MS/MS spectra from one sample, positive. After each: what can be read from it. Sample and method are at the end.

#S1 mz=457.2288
244.1297	999	C10H18N3O4+
229.1188	460	C10H17N2O4+
229.1567	244
436.2296	193
230.1190	182	C14H16NO2+
183.1139	153	C9H15N2O2+
245.1331	131
215.1389	83	C10H19N2O3+
266.1246	76	C10H20NO7+
323.1445	74	C12H23N2O8+
230.1529	72	C15H20NO+
227.1040	70
116.0676	50
437.2247	44
249.0985	43
457.2244	43	C20H33N4O8+ (precursor)
228.1277	42
216.1423	41
340.6826	38
340.1782	37
185.1646	33
211.1065	33
Interpretation: Ion C20H33N4O8+, likely [2M+H]+ of C10H16N2O4; structure open. This ion alone may not settle the call. Confidence 0.73. It comes off at 1.5 min.

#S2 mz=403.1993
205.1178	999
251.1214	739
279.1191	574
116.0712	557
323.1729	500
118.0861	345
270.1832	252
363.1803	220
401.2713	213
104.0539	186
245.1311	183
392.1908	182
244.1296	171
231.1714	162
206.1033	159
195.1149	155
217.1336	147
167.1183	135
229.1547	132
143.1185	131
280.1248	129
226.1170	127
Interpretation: Small ions: 118.0861 C5H12NO2+, 116.0712 C5H10NO2+. No confident formula. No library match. It comes off at 2.8 min.

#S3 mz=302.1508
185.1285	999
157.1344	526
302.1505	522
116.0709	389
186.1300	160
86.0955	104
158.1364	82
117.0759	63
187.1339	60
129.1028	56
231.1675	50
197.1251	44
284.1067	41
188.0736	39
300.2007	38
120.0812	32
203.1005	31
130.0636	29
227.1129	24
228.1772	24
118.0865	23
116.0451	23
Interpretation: Small ions: 116.0709 C5H10NO2+, 86.0955 C5H12N+. No confident formula. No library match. It comes off at 2.0 min.

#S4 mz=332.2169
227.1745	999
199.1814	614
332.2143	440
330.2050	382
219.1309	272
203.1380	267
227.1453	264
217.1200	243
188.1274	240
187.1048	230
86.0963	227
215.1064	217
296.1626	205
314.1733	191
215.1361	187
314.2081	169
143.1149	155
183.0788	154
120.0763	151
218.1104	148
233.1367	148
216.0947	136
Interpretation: Ion formula probably C15H30N3O5+. It comes off at 1.5 min.

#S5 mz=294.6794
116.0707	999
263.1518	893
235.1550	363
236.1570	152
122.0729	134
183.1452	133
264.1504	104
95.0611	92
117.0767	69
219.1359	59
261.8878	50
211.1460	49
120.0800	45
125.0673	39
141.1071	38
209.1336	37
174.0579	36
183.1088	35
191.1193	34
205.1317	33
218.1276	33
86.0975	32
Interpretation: No confident formula. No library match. It comes off at 2.8 min.

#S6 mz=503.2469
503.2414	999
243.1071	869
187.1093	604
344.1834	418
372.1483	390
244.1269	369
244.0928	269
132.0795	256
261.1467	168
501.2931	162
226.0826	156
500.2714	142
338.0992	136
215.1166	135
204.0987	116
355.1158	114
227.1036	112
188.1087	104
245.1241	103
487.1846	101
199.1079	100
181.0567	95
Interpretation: Candidate ion formulas, none certain: C23H40N2O8P+ 0.23; C25H35N4O7+ 0.22. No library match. It comes off at 1.4 min.

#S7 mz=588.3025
588.3040	999	C29H42N5O8+ (precursor)
263.1395	547	C14H19N2O3+
169.1349	285	C9H17N2O+
197.1284	284	C10H17N2O2+
326.1715	240
230.1147	169
166.0848	150
244.1310	145
209.0931	116	C10H13N2O3+
211.1441	89	C11H19N2O2+
229.1554	86	C11H21N2O3+
392.1803	71
235.1528	67
264.1456	65
170.1378	63
181.0946	61
198.1305	52
183.1496	48	C10H19N2O+
327.1706	45	C19H23N2O3+
243.1381	37	C16H19O2+
585.3270	37
227.1125	35
Interpretation: Ion C29H42N5O8+, likely [M+H]+ of C29H41N5O8; structure open. Confidence 0.75. It comes off at 2.8 min.
Structure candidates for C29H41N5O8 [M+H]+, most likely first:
- 11% CC(C)C(NC(=O)C1CCCN1)C(=O)NC(CCC(=O)O)C(=O)N1CCCC1C(=O)NC(Cc1ccccc1)C(=O)O
- 89% none of these

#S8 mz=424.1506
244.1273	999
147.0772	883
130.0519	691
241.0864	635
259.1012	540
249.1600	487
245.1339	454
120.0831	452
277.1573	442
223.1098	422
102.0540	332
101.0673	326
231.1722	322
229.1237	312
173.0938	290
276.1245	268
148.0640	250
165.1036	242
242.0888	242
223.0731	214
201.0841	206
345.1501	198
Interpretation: Small ions: 102.0540 C4H8NO2+. No confident formula. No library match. It comes off at 1.3 min.

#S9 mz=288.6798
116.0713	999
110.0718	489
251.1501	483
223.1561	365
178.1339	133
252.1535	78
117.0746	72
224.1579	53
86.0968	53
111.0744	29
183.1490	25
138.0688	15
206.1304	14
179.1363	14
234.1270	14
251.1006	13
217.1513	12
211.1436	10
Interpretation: Small ions: 86.0968 C5H12N+. No confident formula. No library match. It comes off at 2.5 min.

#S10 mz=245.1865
245.1869	999	C12H25N2O3+ (precursor)
86.0975	312	C5H12N+
132.0965	87
199.1793	64	C11H23N2O+
229.1131	39
228.1001	38
169.1347	27	C9H17N2O+
226.1268	26
165.1098	25
147.1124	24	C6H15N2O2+
198.1317	24
192.0830	23
86.0032	22
110.0719	22
111.0927	21	C6H11N2+
120.0446	21	C7H6NO+
129.0696	21	C10H9+
103.0385	20	C4H7O3+
116.0705	20	C5H10NO2+
226.0840	19
102.0627	18
120.0701	18
Interpretation: Ion C12H25N2O3+, likely [M+H]+ of C12H24N2O3; structure open. Class: Carboxylic acids and derivatives. Confidence 0.82. It comes off at 2.3 min.

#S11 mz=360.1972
360.1964	999	C16H30N3O4S+ (precursor)
229.1562	635	C11H21N2O3+
245.1282	253	C14H17N2O2+
217.1307	205
330.2028	115
229.1044	112	C15H17S+
104.0519	75	C4H10NS+
263.1414	70
201.1064	69	C9H17N2OS+
116.0701	69	C5H10NO2+
213.1225	58	C10H17N2O3+
246.1315	56
230.1596	52
106.0519	48
86.0982	43	C5H12N+
197.1247	36
218.1442	34
245.0883	34
158.1174	34	C8H16NO2+
128.1073	33	C7H14NO+
175.1068	31	C7H15N2O3+
181.0957	30	C9H13N2O2+
Interpretation: Ion C16H30N3O4S+, likely [M+H]+ of C16H29N3O4S; structure open. This scan alone may not settle the call. Confidence 0.85. It comes off at 2.4 min.
Structure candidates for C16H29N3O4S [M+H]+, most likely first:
- 21% Met-Pro-Ile, CCC(C)C(NC(=O)C1CCCN1C(=O)C(N)CCSC)C(=O)O
- 17% Met-Pro-Leu, CSCCC(N)C(=O)N1CCCC1C(=O)NC(CC(C)C)C(=O)O
- 62% none of these

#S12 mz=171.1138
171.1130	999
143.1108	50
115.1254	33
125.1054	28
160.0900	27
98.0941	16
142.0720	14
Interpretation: Ion formula C8H15N2O2+; adduct and structure open. This scan alone may not settle the call. It comes off at 1.2 min.

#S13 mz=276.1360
259.1086	999	C14H15N2O3+
231.1095	252
276.1350	246	C14H18N3O3+ (precursor)
260.1122	138
120.0805	118	C8H10N+
116.0709	77	C5H10NO2+
245.0912	72	C13H13N2O3+
86.0960	45	C5H12N+
205.0704	45
232.1138	40
129.1032	35
243.1311	34
186.0938	33
227.0990	32
184.0697	29
260.0760	28
106.0506	24
188.0752	21
194.1003	20
257.1606	20
253.0694	19
205.0966	19
Interpretation: Tentatively Cyclo(S-Phe-S-Gln), NC(=O)CCC1NC(=O)C(Cc2ccccc2)NC1=O or a related isomer (C14H17N3O3, [M+H]+). Class: Carboxylic acids and derivatives. Confidence 0.62. It comes off at 1.7 min.
Structure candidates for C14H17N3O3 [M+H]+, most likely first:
- 62% Cyclo(S-Phe-S-Gln), NC(=O)CCC1NC(=O)C(Cc2ccccc2)NC1=O
- 38% none of these

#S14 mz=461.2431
229.1552	999	C11H21N2O3+
251.1509	182
230.1569	115
110.0732	107
223.1548	103
205.1017	69
215.1384	69	C10H19N2O3+
183.1508	65	C10H19N2O+
247.1096	62
316.1910	52
245.1275	47	C14H17N2O2+
120.0775	44	C3H10N3O2+
178.1370	43	C7H20N3S+
224.1573	41
211.1446	33
213.1254	33
244.1327	31
157.0934	31
330.1446	28
197.1258	27
433.2912	26
233.0982	26
Interpretation: Ion C20H37N4O6S+, likely [M+H]+ of C20H36N4O6S; structure open. Class: Carboxylic acids and derivatives. This scan alone may not settle the call. Confidence 0.89. It comes off at 2.6 min.
Structure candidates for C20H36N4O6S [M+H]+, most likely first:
- 9% CCC(C)C(NC(=O)C1CCCN1C(=O)C(CCSC)NC(=O)C(N)C(C)O)C(=O)O (in silico)
- 4% CSCCC(NC(=O)C(N)C(C)O)C(=O)N1CCCC1C(=O)NC(CC(C)C)C(=O)O (in silico)
- 87% none of these

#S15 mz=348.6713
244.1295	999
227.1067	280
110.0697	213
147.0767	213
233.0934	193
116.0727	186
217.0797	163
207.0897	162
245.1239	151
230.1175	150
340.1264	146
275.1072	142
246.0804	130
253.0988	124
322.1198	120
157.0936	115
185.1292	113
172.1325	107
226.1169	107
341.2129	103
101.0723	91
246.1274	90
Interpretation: Small ions: 101.0723 C4H9N2O+. No confident formula. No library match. It comes off at 1.6 min.

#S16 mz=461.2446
461.2448	999	C20H37N4O6S+ (precursor)
183.1505	238	C10H19N2O+
203.1056	191	C13H15O2+
229.1029	171
243.1328	158	C11H19N2O4+
246.1455	147	C10H20N3O4+
181.0995	144
342.1809	143
247.1309	142
330.2016	134
242.1541	126
213.1616	117
244.1291	116	C10H18N3O4+
459.2742	114
211.1458	101
215.1386	100	C10H19N2O3+
201.1107	88	C10H17O4+
187.1084	74	C8H15N2O3+
263.1349	71	C9H19N4O5+
344.1822	71
104.0532	71	C4H10NS+
219.1342	70	C9H19N2O4+
Interpretation: Ion C20H37N4O6S+, likely [M+H]+ of C20H36N4O6S; structure open. This scan alone may not settle the call. Confidence 0.84. It comes off at 2.2 min.
Structure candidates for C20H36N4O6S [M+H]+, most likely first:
- 12% CSCCC(N)C(=O)N1CCCC1C(=O)NC(CC(C)C)C(=O)NC(C(=O)O)C(C)O (in silico)
- 5% CCC(C)C(NC(=O)C1CCCN1C(=O)C(N)CCSC)C(=O)NC(C(=O)O)C(C)O (in silico)
- 83% none of these

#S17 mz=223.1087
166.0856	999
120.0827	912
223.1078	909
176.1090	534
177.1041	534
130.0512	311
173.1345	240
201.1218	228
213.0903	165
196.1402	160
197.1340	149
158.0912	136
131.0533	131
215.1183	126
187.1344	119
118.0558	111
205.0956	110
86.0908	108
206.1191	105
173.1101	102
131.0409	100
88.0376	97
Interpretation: Tentatively Glycyl-phenylalanine, NCC(=O)NC(Cc1ccccc1)C(=O)O or a related isomer (C11H14N2O3, [M+H]+). Some main peaks are unassigned, so the spectrum may be mixed. It comes off at 1.0 min.

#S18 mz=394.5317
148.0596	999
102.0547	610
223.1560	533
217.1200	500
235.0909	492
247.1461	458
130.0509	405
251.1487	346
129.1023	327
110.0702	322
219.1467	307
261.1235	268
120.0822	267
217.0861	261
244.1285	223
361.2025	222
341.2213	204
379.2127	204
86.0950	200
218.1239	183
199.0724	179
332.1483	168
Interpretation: Small ions: 102.0547 C4H8NO2+, 86.0950 C5H12N+. No confident formula. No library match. It comes off at 1.9 min.

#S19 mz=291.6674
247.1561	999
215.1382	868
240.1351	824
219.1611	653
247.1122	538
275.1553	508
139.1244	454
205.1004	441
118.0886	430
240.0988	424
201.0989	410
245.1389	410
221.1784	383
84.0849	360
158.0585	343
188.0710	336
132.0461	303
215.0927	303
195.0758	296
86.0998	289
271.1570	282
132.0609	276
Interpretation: No confident formula. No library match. It comes off at 1.4 min.

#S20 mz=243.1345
243.1348	999	C11H19N2O4+ (precursor)
197.1299	399	C10H17N2O2+
132.1026	292	C6H14NO2+
225.1179	79
215.1369	71	C10H19N2O3+
198.1288	68
197.0872	52
86.0933	51
215.0893	43
84.0434	41	C4H6NO+
137.0645	32
133.1118	30
196.9599	26
226.1262	24
241.0721	22
147.0788	22	C10H11O+
228.0813	19
200.2140	15
217.1303	11
216.1074	9
132.0386	6
Interpretation: Ion C11H19N2O4+, likely [M+H]+ of C11H18N2O4; structure open. Class: Carboxylic acids and derivatives. This scan alone may not settle the call. Confidence 0.91. It comes off at 2.4 min.
Structure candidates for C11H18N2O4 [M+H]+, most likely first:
- 29% Pyroglutamylleucine, CC(C)CC(NC(=O)C1CCC(=O)N1)C(=O)O
- 12% PyroglutamylIsoleucine, CCC(C)C(NC(=O)C1CCC(=O)N1)C(=O)O
- 6% 2-[(5-oxopyrrolidine-2-carbonyl)amino]hexanoic acid, CCCCC(NC(=O)C1CCC(=O)N1)C(=O)O
- 53% none of these

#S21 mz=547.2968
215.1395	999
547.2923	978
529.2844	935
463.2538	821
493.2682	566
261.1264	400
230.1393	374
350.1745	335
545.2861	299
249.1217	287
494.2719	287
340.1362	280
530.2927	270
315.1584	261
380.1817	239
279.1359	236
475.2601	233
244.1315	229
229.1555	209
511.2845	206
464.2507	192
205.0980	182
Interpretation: Losses from the precursor: H2O to 529.2844, 3 H2O to 493.2682. Candidate ion formulas, none certain: C29H43N2O8+ 0.18. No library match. It comes off at 2.4 min.

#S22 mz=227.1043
209.0929	999	C10H13N2O3+
211.1070	799
227.1037	667	C10H15N2O4+ (precursor)
116.0721	267	C5H10NO2+
181.0984	251	C9H13N2O2+
210.0982	87
141.1028	78	C7H13N2O+
183.1181	69
173.1301	46
209.0450	46
110.0719	45
212.1134	42
86.0963	40
169.0957	35
182.1075	31
180.1166	29
84.0428	29
118.0872	28
178.1316	28
107.0453	27
209.1327	24
113.0316	23
Interpretation: Ion formula probably C10H15N2O4+. Confidence 0.66. It comes off at 0.9 min.
Structure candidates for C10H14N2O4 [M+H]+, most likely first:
- 35% Cyclo(Pro-Glu), O=C(O)CCC1NC(=O)C2CCCN2C1=O
- 65% none of these

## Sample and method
Organism or sample type: Staphylococcus hominis
Acquired on: maXis
Run details: medium: Tryptic Soy Broth; material: bacterial culture supernatant extract; extract: methanol; setting: healthy human skin isolate
Study: Staphylococcus healthy skin isolates
